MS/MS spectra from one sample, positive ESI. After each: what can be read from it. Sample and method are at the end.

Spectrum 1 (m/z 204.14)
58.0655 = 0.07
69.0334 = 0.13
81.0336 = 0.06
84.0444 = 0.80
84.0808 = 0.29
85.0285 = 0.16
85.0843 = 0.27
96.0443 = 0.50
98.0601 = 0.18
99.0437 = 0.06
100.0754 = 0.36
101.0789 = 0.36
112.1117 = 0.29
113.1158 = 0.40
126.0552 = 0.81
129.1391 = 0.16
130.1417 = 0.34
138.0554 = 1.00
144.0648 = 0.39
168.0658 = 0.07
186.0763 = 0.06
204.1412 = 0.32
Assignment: By mass alone: 129.1391 C7H17N2+, 112.1117 C7H14N+, 100.0754 C5H10NO+, 98.0601 C5H8NO+, 96.0443 C5H6NO+, 84.0808 C5H10N+, 84.0444 C4H6NO+, 81.0336 C5H5O+, 69.0334 C4H5O+, 58.0655 C3H8N+. No formula scored well. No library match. Retention time: 648 s.

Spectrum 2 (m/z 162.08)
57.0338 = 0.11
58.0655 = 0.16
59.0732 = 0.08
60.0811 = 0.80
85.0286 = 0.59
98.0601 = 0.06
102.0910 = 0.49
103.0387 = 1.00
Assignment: By mass alone: 102.0910 C5H12NO+, 60.0811 C3H10N+, 58.0655 C3H8N+. No formula scored well. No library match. Retention time: 657 s.

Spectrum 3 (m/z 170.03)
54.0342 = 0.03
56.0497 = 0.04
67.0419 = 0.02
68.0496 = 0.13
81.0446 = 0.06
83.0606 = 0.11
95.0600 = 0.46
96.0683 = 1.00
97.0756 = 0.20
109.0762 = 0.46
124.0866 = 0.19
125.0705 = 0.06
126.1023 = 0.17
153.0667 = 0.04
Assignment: No formula scored well. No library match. Retention time: 654 s.

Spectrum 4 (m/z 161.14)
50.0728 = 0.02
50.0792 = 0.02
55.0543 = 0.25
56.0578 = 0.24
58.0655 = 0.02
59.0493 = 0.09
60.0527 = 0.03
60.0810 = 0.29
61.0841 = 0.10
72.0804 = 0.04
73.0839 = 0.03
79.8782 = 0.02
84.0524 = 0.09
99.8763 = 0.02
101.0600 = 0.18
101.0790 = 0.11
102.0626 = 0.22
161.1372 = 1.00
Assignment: By mass alone: 72.0804 C4H10N+, 60.0810 C3H10N+, 58.0655 C3H8N+. No formula scored well. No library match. Retention time: 655 s.

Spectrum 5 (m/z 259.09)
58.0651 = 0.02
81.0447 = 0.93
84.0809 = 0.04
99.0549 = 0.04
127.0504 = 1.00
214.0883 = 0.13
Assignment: By mass alone: 81.0447 C4H5N2+. No formula scored well. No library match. Retention time: 657 s.

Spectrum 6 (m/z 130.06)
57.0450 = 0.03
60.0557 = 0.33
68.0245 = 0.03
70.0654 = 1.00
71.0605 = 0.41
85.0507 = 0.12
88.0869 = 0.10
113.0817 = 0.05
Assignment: By mass alone: 71.0605 C3H7N2+. No formula scored well. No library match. Retention time: 652 s.

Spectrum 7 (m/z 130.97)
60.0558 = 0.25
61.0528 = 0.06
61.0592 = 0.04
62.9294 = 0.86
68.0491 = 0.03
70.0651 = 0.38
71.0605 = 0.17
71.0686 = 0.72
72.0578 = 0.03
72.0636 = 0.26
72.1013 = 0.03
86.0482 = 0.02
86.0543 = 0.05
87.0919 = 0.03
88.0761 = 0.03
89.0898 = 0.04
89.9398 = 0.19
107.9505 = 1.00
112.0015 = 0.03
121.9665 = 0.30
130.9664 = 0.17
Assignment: Reads as inorganic or metal-containing ion. A better scan would help confirm this. (p = 0.78). Retention time: 653 s.

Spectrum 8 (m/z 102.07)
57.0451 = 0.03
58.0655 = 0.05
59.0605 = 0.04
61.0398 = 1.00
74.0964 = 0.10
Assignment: No formula scored well. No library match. Retention time: 658 s.

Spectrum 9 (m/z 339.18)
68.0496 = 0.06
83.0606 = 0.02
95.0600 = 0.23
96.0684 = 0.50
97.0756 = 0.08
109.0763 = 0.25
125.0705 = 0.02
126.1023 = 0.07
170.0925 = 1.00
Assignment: The ion at 170.0925 would be the monomer if this is a proton-bound dimer. By mass alone: 170.0925 C7H12N3O2+, 126.1023 C6H12N3+, 109.0763 C6H9N2+, 97.0756 C5H9N2+, 95.0600 C5H7N2+, 68.0496 C4H6N+. No formula scored well. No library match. Retention time: 653 s.

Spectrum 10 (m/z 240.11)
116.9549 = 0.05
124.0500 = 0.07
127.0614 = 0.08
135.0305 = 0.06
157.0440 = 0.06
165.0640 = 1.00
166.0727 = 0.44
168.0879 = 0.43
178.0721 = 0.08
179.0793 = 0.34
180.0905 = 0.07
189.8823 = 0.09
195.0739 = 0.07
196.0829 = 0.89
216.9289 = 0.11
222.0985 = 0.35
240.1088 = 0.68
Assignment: By mass alone: 168.0879 C6H10N5O+, 166.0727 C6H8N5O+, 135.0305 C5H3N4O+. No formula scored well. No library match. Retention time: 656 s.

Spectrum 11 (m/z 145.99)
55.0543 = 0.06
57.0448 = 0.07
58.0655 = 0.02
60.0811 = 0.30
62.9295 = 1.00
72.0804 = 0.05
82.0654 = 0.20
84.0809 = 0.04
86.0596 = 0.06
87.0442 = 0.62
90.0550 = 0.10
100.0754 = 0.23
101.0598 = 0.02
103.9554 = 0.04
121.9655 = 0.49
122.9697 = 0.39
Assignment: Reads as inorganic or metal-containing ion. (p = 0.80). Retention time: 658 s.

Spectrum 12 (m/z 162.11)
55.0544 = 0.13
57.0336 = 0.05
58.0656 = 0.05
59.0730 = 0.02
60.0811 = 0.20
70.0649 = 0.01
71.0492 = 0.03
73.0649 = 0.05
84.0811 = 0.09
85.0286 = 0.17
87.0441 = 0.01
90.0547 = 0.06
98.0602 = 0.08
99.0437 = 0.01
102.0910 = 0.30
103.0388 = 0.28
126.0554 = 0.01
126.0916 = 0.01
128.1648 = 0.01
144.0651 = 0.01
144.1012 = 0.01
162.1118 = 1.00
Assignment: By mass alone: 90.0547 C3H8NO2+. No formula scored well. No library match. Retention time: 649 s.

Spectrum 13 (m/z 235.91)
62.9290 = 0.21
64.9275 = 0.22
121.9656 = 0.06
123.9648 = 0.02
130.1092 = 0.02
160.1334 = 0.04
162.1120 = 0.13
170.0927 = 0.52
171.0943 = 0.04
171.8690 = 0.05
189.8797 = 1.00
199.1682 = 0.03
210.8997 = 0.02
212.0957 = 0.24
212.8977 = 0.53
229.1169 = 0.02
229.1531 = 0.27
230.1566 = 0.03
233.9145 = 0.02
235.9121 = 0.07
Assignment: Reads as inorganic or metal-containing ion. (p = 0.80). Retention time: 656 s.

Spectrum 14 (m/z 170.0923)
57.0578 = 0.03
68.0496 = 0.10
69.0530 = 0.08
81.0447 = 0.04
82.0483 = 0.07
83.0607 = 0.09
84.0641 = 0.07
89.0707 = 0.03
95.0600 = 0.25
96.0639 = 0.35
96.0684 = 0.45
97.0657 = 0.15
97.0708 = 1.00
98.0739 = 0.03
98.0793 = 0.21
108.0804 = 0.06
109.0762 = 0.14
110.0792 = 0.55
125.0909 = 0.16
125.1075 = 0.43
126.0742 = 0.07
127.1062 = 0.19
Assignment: By mass alone: 109.0762 C6H9N2+, 108.0804 C7H10N+, 95.0600 C5H7N2+, 83.0607 C4H7N2+, 68.0496 C4H6N+. No formula scored well. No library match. Retention time: 658 s.

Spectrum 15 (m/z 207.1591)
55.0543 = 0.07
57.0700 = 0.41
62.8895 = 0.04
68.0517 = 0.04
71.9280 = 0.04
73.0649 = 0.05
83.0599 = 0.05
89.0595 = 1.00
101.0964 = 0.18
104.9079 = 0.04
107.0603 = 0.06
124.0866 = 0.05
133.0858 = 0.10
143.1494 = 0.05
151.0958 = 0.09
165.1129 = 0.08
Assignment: By mass alone: 133.0858 C6H13O3+, 124.0866 C6H10N3+, 107.0603 C6H7N2+, 101.0964 C6H13O+, 89.0595 C4H9O2+, 73.0649 C4H9O+, 57.0700 C4H9+. No formula scored well. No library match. Retention time: 652 s.

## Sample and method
Sample origin: Homo sapiens
Acquired on: Q Exactive
Sample metadata: clinical group: resistant hypertension patients; smoking: NonSmoker; extract: chloroform/methanol/water (1:3:1); method: pHILIC, Q Exactive, positive mode MS/MS; material: urine
Dataset: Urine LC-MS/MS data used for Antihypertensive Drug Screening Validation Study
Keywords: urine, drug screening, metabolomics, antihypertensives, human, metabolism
